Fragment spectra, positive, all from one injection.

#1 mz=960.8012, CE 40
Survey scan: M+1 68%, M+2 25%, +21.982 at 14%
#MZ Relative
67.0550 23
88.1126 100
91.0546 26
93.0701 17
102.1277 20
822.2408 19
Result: Ion formula probably C62H106NO6+. This scan alone may not settle the call. RT = 15.2 min.
Fragment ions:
- 67.0550 C5H7+
- 91.0546 C7H7+
- 93.0701 C7H9+

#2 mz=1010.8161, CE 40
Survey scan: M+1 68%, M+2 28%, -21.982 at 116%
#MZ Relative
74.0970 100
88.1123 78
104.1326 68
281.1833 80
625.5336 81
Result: Ion formula probably C66H108NO6+. RT = 15.2 min.
Fragment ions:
- 625.5336 C45H69O+

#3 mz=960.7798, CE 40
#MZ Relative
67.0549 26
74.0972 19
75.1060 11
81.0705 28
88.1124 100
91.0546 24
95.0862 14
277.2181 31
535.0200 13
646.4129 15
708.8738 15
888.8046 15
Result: Ion formula probably C62H104NO6+. What was isolated is the M+2 isotope of that ion. The spectrum may be mixed. RT = 15.2 min

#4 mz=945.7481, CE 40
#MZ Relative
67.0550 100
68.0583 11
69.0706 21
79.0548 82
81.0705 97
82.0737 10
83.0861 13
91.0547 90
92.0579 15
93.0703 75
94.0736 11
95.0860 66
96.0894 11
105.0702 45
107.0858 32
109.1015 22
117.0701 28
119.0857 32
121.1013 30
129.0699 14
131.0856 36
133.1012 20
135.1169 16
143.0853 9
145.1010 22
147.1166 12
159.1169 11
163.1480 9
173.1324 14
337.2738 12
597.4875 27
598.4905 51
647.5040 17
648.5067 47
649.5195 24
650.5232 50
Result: By mass alone: 173.1324 C13H17+, 163.1480 C12H19+, 159.1169 C12H15+, 147.1166 C11H15+, 145.1010 C11H13+, 143.0853 C11H11+, 135.1169 C10H15+, 133.1012 C10H13+, 131.0856 C10H11+, 129.0699 C10H9+, 121.1013 C9H13+, 119.0857 C9H11+, 117.0701 C9H9+, 109.1015 C8H13+, 107.0858 C8H11+, 105.0702 C8H9+, 95.0860 C7H11+, 93.0703 C7H9+, 91.0547 C7H7+, 83.0861 C6H11+, 81.0705 C6H9+, 79.0548 C6H7+, 69.0706 C5H9+, 67.0550 C5H7+. Possible markers: 91.0547 (benzyl or tropylium). No confident formula. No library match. The spectrum may be mixed. RT = 15.3 min

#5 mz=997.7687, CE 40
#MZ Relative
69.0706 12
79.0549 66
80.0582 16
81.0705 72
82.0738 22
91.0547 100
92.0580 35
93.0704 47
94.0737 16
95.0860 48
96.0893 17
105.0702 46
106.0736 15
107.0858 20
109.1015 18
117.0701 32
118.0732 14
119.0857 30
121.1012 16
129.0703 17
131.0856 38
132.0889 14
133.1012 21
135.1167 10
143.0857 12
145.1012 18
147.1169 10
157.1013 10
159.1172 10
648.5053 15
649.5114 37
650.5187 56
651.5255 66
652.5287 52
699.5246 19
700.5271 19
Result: By mass alone: 159.1172 C12H15+, 157.1013 C12H13+, 147.1169 C11H15+, 145.1012 C11H13+, 143.0857 C11H11+, 135.1167 C10H15+, 133.1012 C10H13+, 131.0856 C10H11+, 129.0703 C10H9+, 121.1012 C9H13+, 119.0857 C9H11+, 117.0701 C9H9+, 109.1015 C8H13+, 107.0858 C8H11+, 105.0702 C8H9+, 95.0860 C7H11+, 93.0704 C7H9+, 91.0547 C7H7+, 81.0705 C6H9+, 79.0549 C6H7+, 69.0706 C5H9+. Possible markers: 91.0547 (benzyl or tropylium). No confident formula. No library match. The spectrum may be mixed. RT = 15.3 min

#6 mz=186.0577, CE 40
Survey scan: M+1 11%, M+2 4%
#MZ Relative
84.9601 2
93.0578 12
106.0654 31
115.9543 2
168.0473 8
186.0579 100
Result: Ion formula probably C8H12NO2S+. The call may need more than this one scan. RT = 15.3 min.
Fragment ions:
- 93.0578 C6H7N+•
- 106.0654 C7H8N+ loss of CH4O2S
- 168.0473 C8H10NOS+ loss of H2O
- 186.0579 precursor

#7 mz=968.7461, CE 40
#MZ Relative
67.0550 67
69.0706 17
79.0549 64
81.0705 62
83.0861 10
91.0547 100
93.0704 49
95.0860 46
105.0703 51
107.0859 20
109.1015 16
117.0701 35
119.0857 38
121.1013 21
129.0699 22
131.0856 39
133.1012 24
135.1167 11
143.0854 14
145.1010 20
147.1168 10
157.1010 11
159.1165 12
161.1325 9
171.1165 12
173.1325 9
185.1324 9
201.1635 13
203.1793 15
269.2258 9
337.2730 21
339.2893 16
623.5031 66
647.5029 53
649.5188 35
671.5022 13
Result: By mass alone: 173.1325 C13H17+, 161.1325 C12H17+, 159.1165 C12H15+, 157.1010 C12H13+, 147.1168 C11H15+, 145.1010 C11H13+, 143.0854 C11H11+, 135.1167 C10H15+, 133.1012 C10H13+, 131.0856 C10H11+, 129.0699 C10H9+, 121.1013 C9H13+, 119.0857 C9H11+, 117.0701 C9H9+, 109.1015 C8H13+, 107.0859 C8H11+, 105.0703 C8H9+, 95.0860 C7H11+, 93.0704 C7H9+, 91.0547 C7H7+, 83.0861 C6H11+, 81.0705 C6H9+, 79.0549 C6H7+, 69.0706 C5H9+, 67.0550 C5H7+. Possible markers: 91.0547 (benzyl or tropylium). No confident formula. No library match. The spectrum may be mixed. RT = 15.3 min

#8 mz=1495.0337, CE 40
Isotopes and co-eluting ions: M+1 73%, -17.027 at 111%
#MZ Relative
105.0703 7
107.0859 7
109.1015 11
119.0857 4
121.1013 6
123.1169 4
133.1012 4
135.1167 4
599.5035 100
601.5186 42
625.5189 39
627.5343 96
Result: Ion formula probably C83H150NO17P2+. Some main peaks are unassigned, so the spectrum may be mixed. RT = 15.3 min

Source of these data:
Source: Mus musculus
MS platform: Thermo Q Exactive Plus Orbitrap
Sample metadata: material: heart; treatment: sham surgery (control); time: 2 weeks post-surgery; genotype: Fgf21 floxed control (wild type); method: positive ion mode, reversed phase C18; chromatography: Reversed phase; ACQUITY UPLC CSH C18 (100 x 2.1mm,1.7um)
Dataset: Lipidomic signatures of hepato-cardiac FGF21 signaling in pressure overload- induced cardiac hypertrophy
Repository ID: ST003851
